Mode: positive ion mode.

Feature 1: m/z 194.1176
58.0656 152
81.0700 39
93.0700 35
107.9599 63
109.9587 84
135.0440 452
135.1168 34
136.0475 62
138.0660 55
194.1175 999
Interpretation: C11H16NO2+; most likely C11H15NO2 as [M+H]+. No structure assigned. (p = 0.86). RT 246 s.
Peaks: 58.0656 = C3H8N+ (loss of C8H8O2); 81.0700 = C6H9+ (loss of C5H7NO2); 93.0700 = C7H9+ (loss of C4H7NO2); 135.0440 = C8H7O2+ (loss of C3H9N); 135.1168 = C10H15+ (loss of CHNO2); 194.1175 = C11H16NO2+ precursor

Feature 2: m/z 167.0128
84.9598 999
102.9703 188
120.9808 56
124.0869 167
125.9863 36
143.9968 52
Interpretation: Reads as inorganic or metal-containing ion. (p = 0.80). RT 247 s.

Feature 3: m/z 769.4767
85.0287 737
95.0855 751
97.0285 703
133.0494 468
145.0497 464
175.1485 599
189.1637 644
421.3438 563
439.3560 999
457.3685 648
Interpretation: Small ions: 95.0855 C7H11+, 85.0287 C4H5O2+. RT 247 s.

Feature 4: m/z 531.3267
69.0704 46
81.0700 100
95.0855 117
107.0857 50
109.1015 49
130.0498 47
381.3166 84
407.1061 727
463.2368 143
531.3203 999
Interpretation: Small ions: 130.0498 C5H8NO3+, 109.1015 C8H13+, 107.0857 C8H11+, 95.0855 C7H11+, 81.0700 C6H9+, 69.0704 C5H9+. RT 250 s.

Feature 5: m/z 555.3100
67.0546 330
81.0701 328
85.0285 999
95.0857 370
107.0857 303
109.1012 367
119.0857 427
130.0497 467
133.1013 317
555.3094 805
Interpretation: Small ions: 133.1013 C10H13+, 130.0497 C5H8NO3+, 119.0857 C9H11+, 109.1012 C8H13+, 107.0857 C8H11+, 95.0857 C7H11+, 85.0285 C4H5O2+, 81.0701 C6H9+, 67.0546 C5H7+. RT 250 s.

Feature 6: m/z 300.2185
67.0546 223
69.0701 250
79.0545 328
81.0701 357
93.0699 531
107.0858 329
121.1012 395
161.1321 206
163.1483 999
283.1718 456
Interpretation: C16H30NO4+; most likely C16H26O4 as [M+NH4]+. No structure assigned. This scan alone may not settle the call. (p = 0.85). RT 250 s.
Peaks: 67.0546 = C5H7+; 69.0701 = C5H9+; 79.0545 = C6H7+; 81.0701 = C6H9+; 93.0699 = C7H9+; 107.0858 = C8H11+ (loss of C8H19NO4); 121.1012 = C9H13+ (loss of C7H17NO4); 161.1321 = C12H17+ (loss of C4H13NO4); 163.1483 = C12H19+ (loss of C4H11NO4)

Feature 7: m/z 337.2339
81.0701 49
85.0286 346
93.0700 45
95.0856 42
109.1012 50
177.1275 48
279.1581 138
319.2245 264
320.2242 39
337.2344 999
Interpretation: C18H34NaO4+; most likely C18H34O4 as [M+Na]+. No structure assigned. This scan alone may not settle the call. (p = 0.90). RT 252 s.
Peaks: 81.0701 = C6H9+; 85.0286 = C4H5O2+; 93.0700 = C7H9+; 95.0856 = C7H11+; 109.1012 = C8H13+; 177.1275 = C12H17O+ (loss of C6H17NaO3); 279.1581 = C14H24NaO4+ (loss of C4H10); 319.2245 = C18H32NaO3+ (loss of H2O); 337.2344 = C18H34NaO4+ precursor

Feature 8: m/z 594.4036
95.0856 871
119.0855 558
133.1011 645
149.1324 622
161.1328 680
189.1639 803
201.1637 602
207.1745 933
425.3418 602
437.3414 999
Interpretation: Best ion formula, uncertain: C33H56NO8+. This scan alone may not settle the call. (p = 0.84). RT 252 s.
Peaks: 95.0856 = C7H11+; 119.0855 = C9H11+; 133.1011 = C10H13+; 149.1324 = C11H17+; 161.1328 = C12H17+; 189.1639 = C14H21+; 201.1637 = C15H21+; 207.1745 = C14H23O+; 425.3418 = C29H45O2+ (loss of C4H11NO6); 437.3414 = C30H45O2+ (loss of C3H11NO6)

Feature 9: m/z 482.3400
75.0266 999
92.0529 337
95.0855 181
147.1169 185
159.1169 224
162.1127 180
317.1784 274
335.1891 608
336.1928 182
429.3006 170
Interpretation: Small ions: 159.1169 C12H15+, 147.1169 C11H15+, 95.0855 C7H11+. RT 253 s.

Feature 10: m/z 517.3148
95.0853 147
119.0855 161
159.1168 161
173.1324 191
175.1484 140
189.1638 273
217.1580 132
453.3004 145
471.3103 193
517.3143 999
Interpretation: Best ion formula, uncertain: C30H45O7+. (p = 0.50). RT 254 s.
Chance of each structure for C30H44O7 [M+H]+: CC1(C(=O)O)CCC2(C)CCC3(C)C(=CC(=O)C4C(C)(CC(=O)O)C(C(C)(C)C(=O)O)CCC43C)C2C1 (0.10); none of these (0.90)
Peaks: 95.0853 = C7H11+; 119.0855 = C9H11+; 159.1168 = C12H15+; 173.1324 = C13H17+; 175.1484 = C13H19+; 189.1638 = C14H21+; 217.1580 = C15H21O+; 453.3004 = C29H41O4+ (loss of CH2O2 + H2O); 471.3103 = C29H43O5+ (loss of CH2O2); 517.3143 = C30H45O7+ precursor

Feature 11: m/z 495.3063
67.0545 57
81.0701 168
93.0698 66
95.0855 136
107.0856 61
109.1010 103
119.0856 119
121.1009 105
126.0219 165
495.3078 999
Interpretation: Small ions: 121.1009 C9H13+, 119.0856 C9H11+, 109.1010 C8H13+, 107.0856 C8H11+, 95.0855 C7H11+, 93.0698 C7H9+, 81.0701 C6H9+, 67.0545 C5H7+. Formula candidates: C26H43N2O7+ (100% of fragment height). RT 254 s.

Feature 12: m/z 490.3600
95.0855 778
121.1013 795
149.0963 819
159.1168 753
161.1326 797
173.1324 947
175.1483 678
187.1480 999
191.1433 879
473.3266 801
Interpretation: Small ions: 173.1324 C13H17+, 161.1326 C12H17+, 159.1168 C12H15+, 121.1013 C9H13+, 95.0855 C7H11+. RT 254 s.

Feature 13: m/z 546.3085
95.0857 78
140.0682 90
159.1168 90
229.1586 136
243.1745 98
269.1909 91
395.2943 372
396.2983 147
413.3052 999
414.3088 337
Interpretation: Best ion formula, uncertain: C27H48NO8S+. RT 255 s.

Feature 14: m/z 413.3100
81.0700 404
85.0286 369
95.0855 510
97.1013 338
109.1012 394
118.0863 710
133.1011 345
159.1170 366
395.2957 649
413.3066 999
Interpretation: Small ions: 159.1170 C12H15+, 133.1011 C10H13+, 118.0863 C5H12NO2+, 109.1012 C8H13+, 97.1013 C7H13+, 95.0855 C7H11+, 85.0286 C4H5O2+, 81.0700 C6H9+. RT 255 s.

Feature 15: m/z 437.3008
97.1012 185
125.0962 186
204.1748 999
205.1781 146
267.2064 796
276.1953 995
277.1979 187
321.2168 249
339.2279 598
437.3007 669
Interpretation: Best ion formula, uncertain: C24H41N2O5+. (p = 0.64). RT 256 s.
Peaks: 97.1012 = C7H13+; 125.0962 = C8H13O+; 204.1748 = C14H22N+; 267.2064 = C15H27N2O2+ (loss of C9H14O3); 276.1953 = C17H26NO2+ (loss of C7H15NO3); 321.2168 = C18H29N2O3+ (loss of C6H12O2); 339.2279 = C18H31N2O4+ (loss of C6H10O); 437.3007 = C24H41N2O5+ precursor

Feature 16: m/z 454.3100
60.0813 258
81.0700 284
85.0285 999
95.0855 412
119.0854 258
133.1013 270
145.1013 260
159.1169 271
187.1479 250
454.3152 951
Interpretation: Small ions: 159.1169 C12H15+, 145.1013 C11H13+, 133.1013 C10H13+, 119.0854 C9H11+, 95.0855 C7H11+, 85.0285 C4H5O2+, 81.0700 C6H9+, 60.0813 C3H10N+. Formula candidates: C24H44N3O3S+ (100% of fragment height). RT 257 s.

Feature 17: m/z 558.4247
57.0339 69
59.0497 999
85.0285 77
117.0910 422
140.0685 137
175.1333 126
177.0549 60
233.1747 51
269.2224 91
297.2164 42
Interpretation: Tentatively PPG (9), CC(O)COC(C)COC(C)COC(C)COC(C)COC(C)COC(C)COC(C)COC(C)CO (C27H56O10, [M+NH4]+). This scan alone may not settle the call. (p = 0.51). RT 258 s.
Chance of each structure for C27H56O10 [M+NH4]+: PPG (9), CC(O)COC(C)COC(C)COC(C)COC(C)COC(C)COC(C)COC(C)COC(C)CO (0.51); none of these (0.49)
Peaks: 57.0339 = C3H5O+; 59.0497 = C3H7O+; 85.0285 = C4H5O2+; 117.0910 = C6H13O2+; 175.1333 = C9H19O3+; 177.0549 = C10H9O3+; 233.1747 = C12H25O4+

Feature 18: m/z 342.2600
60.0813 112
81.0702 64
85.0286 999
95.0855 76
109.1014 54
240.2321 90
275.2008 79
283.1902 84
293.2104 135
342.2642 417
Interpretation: Small ions: 109.1014 C8H13+, 95.0855 C7H11+, 85.0286 C4H5O2+, 81.0702 C6H9+, 60.0813 C3H10N+. RT 258 s.

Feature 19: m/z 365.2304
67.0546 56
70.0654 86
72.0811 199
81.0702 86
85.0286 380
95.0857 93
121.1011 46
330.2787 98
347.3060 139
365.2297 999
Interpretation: Small ions: 121.1011 C9H13+, 95.0857 C7H11+, 85.0286 C4H5O2+, 81.0702 C6H9+, 72.0811 C4H10N+, 70.0654 C4H8N+, 67.0546 C5H7+. RT 258 s.

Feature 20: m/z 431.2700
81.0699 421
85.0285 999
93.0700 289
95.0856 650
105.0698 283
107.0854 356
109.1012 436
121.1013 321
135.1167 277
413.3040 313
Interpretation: Small ions: 135.1167 C10H15+, 121.1013 C9H13+, 109.1012 C8H13+, 107.0854 C8H11+, 105.0698 C8H9+, 95.0856 C7H11+, 93.0700 C7H9+, 85.0285 C4H5O2+, 81.0699 C6H9+. Formula candidates: C28H35N2O2+ (86% of fragment height). RT 258 s.

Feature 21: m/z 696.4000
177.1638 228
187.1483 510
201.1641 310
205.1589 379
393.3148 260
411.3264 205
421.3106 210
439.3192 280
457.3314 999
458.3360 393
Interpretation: [M+NH4]+ of C36H54O12; probably Medicagenic acid 3-O-b-glucuronide, CC1(C)CCC2(C(=O)O)CCC3(C)C(=CCC4C5(C)CC(O)C(OC6OC(C(=O)O)C(O)C(O)C6O)C(C)(C(=O)O)C5CCC43C)C2C1 or a near isomer. (p = 0.79). RT 260 s.
Chance of each structure for C36H54O12 [M+NH4]+: Medicagenic acid 3-O-b-glucuronide, CC1(C)CCC2(C(=O)O)CCC3(C)C(=CCC4C5(C)CC(O)C(OC6OC(C(=O)O)C(O)C(O)C6O)C(C)(C(=O)O)C5CCC43C)C2C1 (0.10); none of these (0.90)
Peaks: 177.1638 = C13H21+; 187.1483 = C14H19+; 201.1641 = C15H21+; 205.1589 = C14H21O+; 393.3148 = C28H41O+; 411.3264 = C28H43O2+; 421.3106 = C29H41O2+; 439.3192 = C29H43O3+; 457.3314 = C29H45O4+

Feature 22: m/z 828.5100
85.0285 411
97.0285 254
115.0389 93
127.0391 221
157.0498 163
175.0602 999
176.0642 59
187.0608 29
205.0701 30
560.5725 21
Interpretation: C43H74NO14+; most likely C43H70O14 as [M+NH4]+. No structure assigned. (p = 0.88). RT 260 s.
Peaks: 85.0285 = C4H5O2+; 97.0285 = C5H5O2+; 115.0389 = C5H7O3+; 127.0391 = C6H7O3+; 157.0498 = C7H9O4+; 175.0602 = C7H11O5+

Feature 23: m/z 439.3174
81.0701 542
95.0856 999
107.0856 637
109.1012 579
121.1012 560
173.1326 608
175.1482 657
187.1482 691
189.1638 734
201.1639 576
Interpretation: Small ions: 173.1326 C13H17+, 121.1012 C9H13+, 109.1012 C8H13+, 107.0856 C8H11+, 95.0856 C7H11+, 81.0701 C6H9+. Formula candidates: C24H43N2O5+ (100% of fragment height). RT 261 s.

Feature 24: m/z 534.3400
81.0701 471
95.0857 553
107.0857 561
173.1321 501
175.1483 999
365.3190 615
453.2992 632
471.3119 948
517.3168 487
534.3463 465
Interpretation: C30H48NO7+; most likely C30H44O7 as [M+NH4]+. No structure assigned. (p = 0.73). RT 261 s.
Peaks: 81.0701 = C6H9+; 95.0857 = C7H11+; 107.0857 = C8H11+; 173.1321 = C13H17+; 175.1483 = C13H19+; 365.3190 = C27H41+ (loss of C3H7NO7); 453.2992 = C29H41O4+ (loss of CH7NO3); 471.3119 = C29H43O5+ (loss of CH5NO2); 517.3168 = C30H45O7+ (loss of NH3); 534.3463 = C30H48NO7+ precursor

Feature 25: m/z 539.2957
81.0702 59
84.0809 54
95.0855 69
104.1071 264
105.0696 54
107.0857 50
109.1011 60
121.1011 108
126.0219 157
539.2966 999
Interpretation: Small ions: 121.1011 C9H13+, 109.1011 C8H13+, 107.0857 C8H11+, 105.0696 C8H9+, 104.1071 C5H14NO+, 95.0855 C7H11+, 84.0809 C5H10N+, 81.0702 C6H9+. RT 261 s.

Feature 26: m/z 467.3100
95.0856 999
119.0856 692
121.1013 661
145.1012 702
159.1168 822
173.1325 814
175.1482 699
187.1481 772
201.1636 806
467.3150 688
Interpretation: Best ion formula, uncertain: C28H44NaO4+. This ion alone may not settle the call. (p = 0.71). RT 263 s.
Peaks: 95.0856 = C7H11+; 119.0856 = C9H11+; 121.1013 = C9H13+; 145.1012 = C11H13+; 159.1168 = C12H15+; 173.1325 = C13H17+; 175.1482 = C13H19+; 187.1481 = C14H19+; 201.1636 = C15H21+; 467.3150 = C28H44NaO4+ precursor

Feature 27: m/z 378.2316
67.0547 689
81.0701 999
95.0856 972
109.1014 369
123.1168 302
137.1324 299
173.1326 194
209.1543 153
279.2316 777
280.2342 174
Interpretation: C18H36NO5S+; most likely C18H32O5S as [M+NH4]+. No structure assigned. (p = 0.81). RT 264 s.
Peaks: 67.0547 = C5H7+; 81.0701 = C6H9+; 95.0856 = C7H11+; 109.1014 = C8H13+; 123.1168 = C9H15+; 137.1324 = C10H17+; 173.1326 = C13H17+; 209.1543 = C13H21O2+ (loss of C5H15NO3S); 279.2316 = C18H31O2+ (loss of H5NO3S)

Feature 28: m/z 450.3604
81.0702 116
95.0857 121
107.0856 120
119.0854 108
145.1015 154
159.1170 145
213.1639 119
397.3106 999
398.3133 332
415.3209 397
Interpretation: C27H48NO4+; most likely C27H44O4 as [M+NH4]+. No structure assigned. (p = 0.90). RT 265 s.
Chance of each structure for C27H44O4 [M+NH4]+: 3beta,7alpha-Dihydroxy-5-cholestenoate, CC(CCCC(C)C1CCC2C3C(O)C=C4CC(O)CCC4(C)C3CCC12C)C(=O)O (0.17); CC(CCCC(C)C1CCC2C3=CCC4CC(O)CCC4(C)C3CC(O)C21C)C(=O)O (in silico) (0.03); none of these (0.80)
Peaks: 81.0702 = C6H9+; 95.0857 = C7H11+; 107.0856 = C8H11+; 119.0854 = C9H11+; 145.1015 = C11H13+; 159.1170 = C12H15+; 213.1639 = C16H21+; 397.3106 = C27H41O2+ (loss of 2 H2O + NH3); 415.3209 = C27H43O3+ (loss of H2O + NH3)

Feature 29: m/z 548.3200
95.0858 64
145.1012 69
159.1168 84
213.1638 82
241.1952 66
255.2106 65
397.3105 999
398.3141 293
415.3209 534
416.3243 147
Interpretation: C27H50NO8S+; most likely C27H46O8S as [M+NH4]+. No structure assigned. RT 265 s.

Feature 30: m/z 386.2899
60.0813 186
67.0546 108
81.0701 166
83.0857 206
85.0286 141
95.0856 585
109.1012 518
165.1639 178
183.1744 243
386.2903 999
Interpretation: C21H40NO5+; most likely C21H39NO5 as [M+H]+. No structure assigned. (p = 0.83). RT 266 s.
Peaks: 60.0813 = C3H10N+; 67.0546 = C5H7+; 81.0701 = C6H9+; 83.0857 = C6H11+; 85.0286 = C4H5O2+; 95.0856 = C7H11+; 109.1012 = C8H13+; 165.1639 = C12H21+; 183.1744 = C12H23O+; 386.2903 = C21H40NO5+ precursor

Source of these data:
Sample origin: Mus musculus
MS platform: Q Exactive
Preparation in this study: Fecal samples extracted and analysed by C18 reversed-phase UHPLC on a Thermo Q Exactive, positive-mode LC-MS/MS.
Sample metadata: material: feces; medium: regular chow diet; method: C18 RP UHPLC, Q Exactive, positive mode; strain: C57BL/6N; treatment: sleep disruption; time: day 4 of sleep disruption; latitude and longitude as deposited: 42.06 N, 87.67 W
Data set: ONR MouseStudy
